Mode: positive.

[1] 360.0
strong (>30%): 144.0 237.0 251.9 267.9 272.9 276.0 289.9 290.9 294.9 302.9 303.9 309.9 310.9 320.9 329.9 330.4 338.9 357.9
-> Reads as inorganic or metal-containing ion. Confidence 0.65. Retention 13.7 min.

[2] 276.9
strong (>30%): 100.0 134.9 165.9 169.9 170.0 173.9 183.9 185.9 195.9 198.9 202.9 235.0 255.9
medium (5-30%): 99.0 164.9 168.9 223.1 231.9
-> Reads as inorganic or metal-containing ion. Confidence 0.65. Retention 13.6 min.

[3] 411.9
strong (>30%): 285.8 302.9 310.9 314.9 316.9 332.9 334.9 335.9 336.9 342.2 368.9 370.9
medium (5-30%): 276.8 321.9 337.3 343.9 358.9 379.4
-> Reads as inorganic or metal-containing ion. Confidence 0.65. Retention 13.7 min.

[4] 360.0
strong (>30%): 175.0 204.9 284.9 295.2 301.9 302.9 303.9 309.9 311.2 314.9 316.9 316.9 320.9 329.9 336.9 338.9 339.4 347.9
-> Reads as inorganic or metal-containing ion. Confidence 0.65. Retention 13.8 min.

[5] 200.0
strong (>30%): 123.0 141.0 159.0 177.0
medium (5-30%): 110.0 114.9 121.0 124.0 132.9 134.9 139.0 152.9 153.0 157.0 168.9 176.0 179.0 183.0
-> Reads as inorganic or metal-containing ion. Confidence 0.65. Retention 13.4 min.

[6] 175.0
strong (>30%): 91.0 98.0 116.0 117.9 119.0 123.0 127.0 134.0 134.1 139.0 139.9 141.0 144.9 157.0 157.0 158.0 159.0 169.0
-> Reads as inorganic or metal-containing ion. Confidence 0.65. Retention 13.6 min.

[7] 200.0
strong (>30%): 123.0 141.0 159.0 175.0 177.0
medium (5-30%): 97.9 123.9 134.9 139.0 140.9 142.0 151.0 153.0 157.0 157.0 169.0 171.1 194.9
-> Reads as inorganic or metal-containing ion. Confidence 0.80. Retention 13.4 min.

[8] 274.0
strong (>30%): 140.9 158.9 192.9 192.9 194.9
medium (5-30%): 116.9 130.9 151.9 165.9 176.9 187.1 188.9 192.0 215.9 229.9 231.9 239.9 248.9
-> Reads as inorganic or metal-containing ion. Confidence 0.65. Retention 13.4 min.

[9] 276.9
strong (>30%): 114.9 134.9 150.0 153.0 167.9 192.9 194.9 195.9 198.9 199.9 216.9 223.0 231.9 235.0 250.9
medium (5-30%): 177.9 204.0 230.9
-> Reads as inorganic or metal-containing ion. Confidence 0.65. Retention 13.6 min.

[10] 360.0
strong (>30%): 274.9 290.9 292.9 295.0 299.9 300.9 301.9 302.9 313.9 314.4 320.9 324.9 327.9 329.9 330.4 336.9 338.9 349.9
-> Reads as inorganic or metal-containing ion. Confidence 0.65. Retention 13.8 min.

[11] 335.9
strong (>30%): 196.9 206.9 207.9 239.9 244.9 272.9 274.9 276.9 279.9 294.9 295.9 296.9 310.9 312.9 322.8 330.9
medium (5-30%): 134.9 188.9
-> Reads as inorganic or metal-containing ion. Confidence 0.65. Retention 13.7 min.

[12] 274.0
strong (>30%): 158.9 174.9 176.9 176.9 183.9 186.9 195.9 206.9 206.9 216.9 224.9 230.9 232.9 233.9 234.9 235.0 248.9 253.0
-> Reads as inorganic or metal-containing ion. Confidence 0.65. Retention 13.6 min.

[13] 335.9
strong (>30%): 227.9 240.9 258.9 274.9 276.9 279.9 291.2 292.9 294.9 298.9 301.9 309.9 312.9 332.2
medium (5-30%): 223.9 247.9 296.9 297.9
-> Reads as inorganic or metal-containing ion. Confidence 0.65. Retention 13.5 min.

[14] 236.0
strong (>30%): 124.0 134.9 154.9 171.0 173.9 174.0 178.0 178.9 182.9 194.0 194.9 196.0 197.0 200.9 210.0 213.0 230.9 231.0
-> Reads as inorganic or metal-containing ion. Confidence 0.65. Retention 13.5 min.

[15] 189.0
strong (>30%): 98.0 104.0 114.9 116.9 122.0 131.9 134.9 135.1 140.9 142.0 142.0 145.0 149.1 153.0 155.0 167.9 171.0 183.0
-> Reads as inorganic or metal-containing ion. Confidence 0.65. Retention 13.7 min.

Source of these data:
Species: Homo sapiens
MS platform: maXis
Clinical group: cystic fibrosis
Material: sputum
Method: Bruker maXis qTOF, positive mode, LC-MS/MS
Extract: ethyl acetate then methanol
Title: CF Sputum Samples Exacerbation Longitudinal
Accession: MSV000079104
